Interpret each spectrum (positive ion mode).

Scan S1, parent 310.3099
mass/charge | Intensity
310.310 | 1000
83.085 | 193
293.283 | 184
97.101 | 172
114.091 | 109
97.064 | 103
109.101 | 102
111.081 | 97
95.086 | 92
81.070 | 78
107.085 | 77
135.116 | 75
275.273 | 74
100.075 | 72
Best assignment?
Likely formula C20H39NO ([M+H]+, ion C20H40NO+). It comes off at 979 s.
Annotated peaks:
- 81.070: C6H9+
- 83.085: C6H11+
- 95.086: C7H11+
- 97.064: C6H9O+
- 97.101: C7H13+
- 100.075: C5H10NO+
- 107.085: C8H11+
- 109.101: C8H13+
- 111.081: C7H11O+ (C13H29N lost)
- 114.091: C6H12NO+ (C14H28 lost)
- 135.116: C10H15+ (C10H25NO lost)
- 275.273: C20H35+ (H2O + NH3 lost)
- 293.283: C20H37O+ (NH3 lost)
- 310.310: precursor

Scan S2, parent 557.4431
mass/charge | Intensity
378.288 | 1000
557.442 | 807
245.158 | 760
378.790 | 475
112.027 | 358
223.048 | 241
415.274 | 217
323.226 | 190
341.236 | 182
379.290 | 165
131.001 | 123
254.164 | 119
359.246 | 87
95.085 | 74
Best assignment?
Unknown. It comes off at 973 s.

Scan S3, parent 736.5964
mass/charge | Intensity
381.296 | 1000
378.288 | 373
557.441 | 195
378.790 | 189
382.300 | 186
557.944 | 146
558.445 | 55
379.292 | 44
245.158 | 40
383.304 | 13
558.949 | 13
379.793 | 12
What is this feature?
Formula candidates: C44H83NO5P+, score 0.10. It comes off at 973 s.

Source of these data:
Organism: Burkholderia
Instrument: impact
Run details: extract: ethyl acetate; strain: Burkholderia cenocepacia J2315; medium: LB; time: 48 h
Dataset: Burkholderia trimethoprim LB
Tags: Burkholderia, Trimethoprim
